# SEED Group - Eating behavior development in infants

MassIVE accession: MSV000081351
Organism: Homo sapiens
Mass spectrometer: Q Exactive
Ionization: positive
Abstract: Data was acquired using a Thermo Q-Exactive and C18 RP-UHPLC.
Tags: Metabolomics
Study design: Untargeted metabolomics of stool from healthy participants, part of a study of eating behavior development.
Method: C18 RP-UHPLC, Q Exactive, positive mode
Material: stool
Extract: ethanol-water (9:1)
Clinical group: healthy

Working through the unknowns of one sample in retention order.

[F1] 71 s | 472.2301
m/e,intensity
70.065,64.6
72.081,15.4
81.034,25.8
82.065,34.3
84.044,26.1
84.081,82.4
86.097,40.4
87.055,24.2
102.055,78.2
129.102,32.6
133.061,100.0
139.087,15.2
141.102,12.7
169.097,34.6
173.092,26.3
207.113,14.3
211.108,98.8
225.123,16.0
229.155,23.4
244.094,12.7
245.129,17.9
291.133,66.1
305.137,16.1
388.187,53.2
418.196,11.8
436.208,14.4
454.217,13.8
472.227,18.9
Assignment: Best ion formula, uncertain: C22H30N7O5+.
Fragment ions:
- 472.227: precursor
- 436.208: C22H26N7O3+
- 418.196: C19H26N6O5+•
- 291.133: C15H19N2O4+
- 245.129: C14H17N2O2+
- 229.155: C11H21N2O3+
- 225.123: C11H17N2O3+
- 211.108: C10H15N2O3+
- 207.113: C11H15N2O2+
- 173.092: C7H13N2O3+
- 169.097: C8H13N2O2+
- 141.102: C7H13N2O+
- 139.087: C7H11N2O+
- 133.061: C4H9N2O3+
- 129.102: C6H13N2O+
- 102.055: C4H8NO2+
- 87.055: C3H7N2O+
- 86.097: C5H12N+
- 84.081: C5H10N+
- 84.044: C4H6NO+
- 82.065: C5H8N+
- 81.034: C5H5O+
- 72.081: C4H10N+
- 70.065: C4H8N+

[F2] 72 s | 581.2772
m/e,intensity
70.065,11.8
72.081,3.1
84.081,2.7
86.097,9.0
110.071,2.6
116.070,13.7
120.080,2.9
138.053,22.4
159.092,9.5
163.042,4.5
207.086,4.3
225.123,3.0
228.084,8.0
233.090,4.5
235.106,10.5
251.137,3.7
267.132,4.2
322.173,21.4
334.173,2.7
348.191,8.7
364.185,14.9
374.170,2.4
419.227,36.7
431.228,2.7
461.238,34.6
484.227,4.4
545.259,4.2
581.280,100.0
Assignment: C25H42N4NaO10+; most likely C25H42N4O10 as [M+Na]+. No structure assigned.
Fragment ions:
- 581.280: precursor
- 348.191: C18H26N3O4+
- 334.173: C15H25N3NaO4+
- 322.173: C14H25N3NaO4+
- 267.132: C11H20N2NaO4+
- 251.137: C11H20N2NaO3+
- 235.106: C10H16N2NaO3+
- 233.090: C10H14N2NaO3+
- 228.084: C8H15NNaO5+
- 225.123: C11H17N2O3+
- 159.092: C10H11N2+
- 138.053: C5H9NNaO2+
- 120.080: C8H10N+
- 116.070: C5H10NO2+
- 110.071: C5H8N3+
- 86.097: C5H12N+
- 84.081: C5H10N+
- 72.081: C4H10N+
- 70.065: C4H8N+

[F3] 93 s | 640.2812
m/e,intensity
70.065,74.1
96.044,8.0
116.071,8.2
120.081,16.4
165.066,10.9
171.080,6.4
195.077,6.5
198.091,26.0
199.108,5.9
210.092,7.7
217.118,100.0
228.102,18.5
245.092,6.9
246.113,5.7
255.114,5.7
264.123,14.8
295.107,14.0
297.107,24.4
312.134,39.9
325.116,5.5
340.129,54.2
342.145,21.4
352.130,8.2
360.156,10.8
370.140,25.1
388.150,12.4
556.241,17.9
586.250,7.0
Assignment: Low-mass fragments fit 120.081 C8H10N+, 116.071 C5H10NO2+, 96.044 C5H6NO+, 70.065 C4H8N+. Possible markers: 120.081 (phenylalanine immonium), 70.065 (proline immonium).
